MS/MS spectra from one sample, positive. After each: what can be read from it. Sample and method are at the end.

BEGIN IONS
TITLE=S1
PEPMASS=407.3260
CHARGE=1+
57.0703 3
67.0545 6 C5H7+
69.0701 3
79.0543 3
81.0699 5 C6H9+
93.0698 6 C7H9+
95.0854 6 C7H11+
107.0854 5 C8H11+
109.0759 100 C6H9N2+
109.1007 3
135.1166 10 C10H15+
153.1272 3
213.1482 6 C12H21O3+
407.3264 49 C24H43N2O3+ precursor
END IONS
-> Ion formula probably C24H43N2O3+. Estimated probability 0.68. Eluted at 6.2 min.

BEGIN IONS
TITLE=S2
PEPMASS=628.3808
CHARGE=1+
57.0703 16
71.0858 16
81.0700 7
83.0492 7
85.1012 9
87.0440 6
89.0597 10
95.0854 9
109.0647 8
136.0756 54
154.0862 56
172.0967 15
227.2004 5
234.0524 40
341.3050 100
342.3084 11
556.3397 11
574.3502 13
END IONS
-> Precursor loses 3 H2O to 574.3502. Small ions: 95.0854 C7H11+, 89.0597 C4H9O2+, 87.0440 C4H7O2+, 85.1012 C6H13+, 81.0700 C6H9+, 71.0858 C5H11+, 57.0703 C4H9+. Tentative formulas, best first: C36H54NO8+ (score 0.10, explains 96%). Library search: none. Eluted at 6.8 min.

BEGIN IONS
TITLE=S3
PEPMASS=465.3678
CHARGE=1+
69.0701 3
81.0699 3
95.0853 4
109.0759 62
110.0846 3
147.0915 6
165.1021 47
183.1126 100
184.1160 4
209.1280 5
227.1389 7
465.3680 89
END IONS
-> Tentative formulas, best first: C27H49N2O4+ (score 0.75, explains 96%). The first would be C27H48N2O4 as [M+H]+. Under C27H49N2O4+: assigned ions: 227.1389 C11H19N2O3+, 209.1280 C11H17N2O2+, 183.1126 C9H15N2O2+, 165.1021 C9H13N2O+, 147.0915 C9H11N2+, 109.0759 C6H9N2+. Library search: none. Eluted at 6.7 min.

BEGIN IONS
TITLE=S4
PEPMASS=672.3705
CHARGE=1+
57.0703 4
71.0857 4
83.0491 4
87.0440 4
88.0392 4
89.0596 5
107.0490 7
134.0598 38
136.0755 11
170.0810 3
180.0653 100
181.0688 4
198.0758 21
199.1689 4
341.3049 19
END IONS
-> Small ions: 89.0596 C4H9O2+. Tentative formulas, best first: C37H54NO10+ (score 0.12, explains 94%). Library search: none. Eluted at 6.4 min.

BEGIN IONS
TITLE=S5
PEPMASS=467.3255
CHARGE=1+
67.0545 14 C5H7+
81.0700 17 C6H9+
95.0854 23 C7H11+
107.0855 11 C8H11+
109.1011 18 C8H13+
121.1010 24 C9H13+
135.1166 17 C10H15+
146.0600 15 C9H8NO+
159.0916 39 C10H11N2+
177.0884 25
188.0704 100 C11H10NO2+
191.1792 12 C14H23+
205.0970 31 C11H13N2O2+
255.2314 16 C16H31O2+
321.3269 15
347.2560 20 C22H35O3+
351.2655 10 C20H35N2O3+
407.2769 55
END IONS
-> A weak lead: FA 18:2 amide of tryptophan, C29H42N2O3, [M+H]+. Estimated probability 0.54. Eluted at 7.5 min.

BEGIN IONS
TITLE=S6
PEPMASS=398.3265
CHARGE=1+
60.0811 13 C3H10N+
85.0284 100 C4H5O2+
144.1017 3
339.2530 3
398.3261 36 C23H44NO4+ precursor
END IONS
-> Ion formula probably C23H44NO4+. Estimated probability 0.80. Eluted at 6.9 min.

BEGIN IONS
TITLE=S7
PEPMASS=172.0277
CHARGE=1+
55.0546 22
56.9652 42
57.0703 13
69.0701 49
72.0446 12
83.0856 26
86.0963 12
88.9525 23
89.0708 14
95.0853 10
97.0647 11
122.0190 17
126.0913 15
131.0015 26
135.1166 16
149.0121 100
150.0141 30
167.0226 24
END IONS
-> Small ions: 55.0546 C4H7+. No formula scored well. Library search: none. Eluted at 6.1 min.

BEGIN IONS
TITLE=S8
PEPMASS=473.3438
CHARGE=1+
57.0703 9 C4H9+
71.0857 16 C5H11+
81.0700 6 C6H9+
84.0444 7
85.1012 14 C6H13+
87.0441 6 C4H7O2+
89.0597 27
93.0698 6 C7H9+
95.0855 7 C7H11+
107.0854 5 C8H11+
109.1012 5 C8H13+
121.0647 19 C8H9O+
123.1166 12 C9H15+
125.0959 7 C8H13O+
133.0859 16
165.0910 13 C10H13O2+
315.1797 16
473.3446 100 C24H50NaO7+ precursor
END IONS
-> Ion formula probably C24H50NaO7+. This ion alone may not settle the call. Estimated probability 0.67. Eluted at 7.0 min.

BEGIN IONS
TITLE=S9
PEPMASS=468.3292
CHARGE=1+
81.0699 9 C6H9+
89.0597 23
95.0855 9 C7H11+
109.0760 29
110.0789 13
127.0365 9 C4H8NaO3+
133.0858 11
165.1021 15
166.1057 10
183.1126 25
184.1162 23
185.1177 13 C10H17O3+
322.2711 69 C18H37NNaO2+
323.2518 17
364.2822 69
394.2926 22
407.2389 10
468.3279 100 C24H47NNaO6+ precursor
END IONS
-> Ion formula probably C24H47NNaO6+. This ion alone may not settle the call. Estimated probability 0.84. Eluted at 6.8 min.

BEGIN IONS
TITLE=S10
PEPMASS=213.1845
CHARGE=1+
55.0547 16 C4H7+
56.9652 22
57.0703 41 C4H9+
69.0701 33 C5H9+
71.0857 29 C5H11+
81.0699 28 C6H9+
83.0855 24 C6H11+
85.1012 16 C6H13+
95.0854 37 C7H11+
97.1011 29 C7H13+
107.0854 13 C8H11+
109.1010 18 C8H13+
121.1010 21
131.0014 27
135.1166 13 C10H15+ (loss of C3H10O2)
149.0120 100
167.0226 25
177.1635 26 C13H21+ (loss of 2 H2O)
END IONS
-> Composition C13H25O2+; not identified further. Estimated probability 0.92. Eluted at 6.9 min.

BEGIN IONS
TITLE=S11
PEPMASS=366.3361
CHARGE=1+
55.0546 10 C4H7+
67.0545 29 C5H7+
69.0701 17 C5H9+
79.0543 5 C6H7+
81.0699 47 C6H9+
83.0856 11 C6H11+
93.0699 8 C7H9+
95.0854 45 C7H11+
97.1011 6 C7H13+
107.0855 6 C8H11+
109.1011 20 C8H13+
121.1011 6 C9H13+
123.1167 7 C9H15+
135.1166 4 C10H15+
307.2621 100 C20H35O2+ (loss of C3H9N)
308.2652 8
348.3260 4 C23H42NO+ (loss of H2O)
366.3363 76 C23H44NO2+ precursor
END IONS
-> A weak lead: FA 18:2 ester of choline, C23H44NO2, [M]+. Estimated probability 0.52. Eluted at 7.7 min.

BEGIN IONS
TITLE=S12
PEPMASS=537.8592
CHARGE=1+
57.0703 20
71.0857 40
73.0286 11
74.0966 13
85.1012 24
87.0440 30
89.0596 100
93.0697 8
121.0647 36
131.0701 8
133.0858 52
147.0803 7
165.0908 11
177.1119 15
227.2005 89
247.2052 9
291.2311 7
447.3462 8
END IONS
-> Small ions: 93.0697 C7H9+, 89.0596 C4H9O2+, 87.0440 C4H7O2+, 85.1012 C6H13+, 74.0966 C4H12N+, 73.0286 C3H5O2+, 71.0857 C5H11+, 57.0703 C4H9+. No formula scored well. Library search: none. Eluted at 6.6 min.

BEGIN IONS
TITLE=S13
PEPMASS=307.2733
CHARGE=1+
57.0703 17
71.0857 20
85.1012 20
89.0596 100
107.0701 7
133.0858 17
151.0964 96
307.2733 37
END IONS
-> Small ions: 107.0701 C4H11O3+, 89.0596 C4H9O2+, 85.1012 C6H13+, 71.0857 C5H11+, 57.0703 C4H9+. No formula scored well. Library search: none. Eluted at 6.1 min.

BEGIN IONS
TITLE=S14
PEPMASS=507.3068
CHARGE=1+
57.0703 19 C4H9+
67.0545 16 C5H7+
69.0701 24 C5H9+
71.0858 16 C5H11+
81.0699 23 C6H9+
83.0856 23 C6H11+
87.0440 12 C4H7O2+
89.0597 31 C4H9O2+
95.0854 31 C7H11+
97.1011 17 C7H13+
98.9840 22 H4O4P+
109.1011 14 C8H13+
121.1011 17 C9H13+
133.0858 14
135.1166 12 C10H15+
155.0103 57 C3H8O5P+
227.2005 13 C14H27O2+
353.3048 100 C22H41O3+
END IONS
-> Ion formula probably C25H48O8P+. This ion alone may not settle the call. Estimated probability 0.64. Eluted at 6.3 min.

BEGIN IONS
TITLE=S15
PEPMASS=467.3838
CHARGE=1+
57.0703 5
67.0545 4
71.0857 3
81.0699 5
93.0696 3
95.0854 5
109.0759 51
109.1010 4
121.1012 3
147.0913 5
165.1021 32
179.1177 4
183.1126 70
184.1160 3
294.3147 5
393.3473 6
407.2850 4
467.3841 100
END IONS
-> Tentative formulas, best first: C27H51N2O4+ (score 0.58, explains 90%). The first would be C27H50N2O4 as [M+H]+. Under C27H51N2O4+: peaks explained: 393.3473 C24H45N2O2+, 294.3147 C20H40N+, 183.1126 C9H15N2O2+, 179.1177 C10H15N2O+, 165.1021 C9H13N2O+, 147.0913 C9H11N2+, 121.1012 C9H13+, 109.1010 C8H13+, 109.0759 C6H9N2+, 95.0854 C7H11+, 93.0696 C7H9+, 81.0699 C6H9+, 71.0857 C5H11+, 67.0545 C5H7+, 57.0703 C4H9+. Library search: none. Eluted at 7.1 min.

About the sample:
Species: Homo sapiens
MS platform: Q Exactive
Study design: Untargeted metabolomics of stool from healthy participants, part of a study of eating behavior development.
Clinical group: healthy
Method: C18 RP-UHPLC, Q Exactive, positive mode
Extract: ethanol-water (9:1)
Material: stool
Data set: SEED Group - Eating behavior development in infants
Tags: Metabolomics
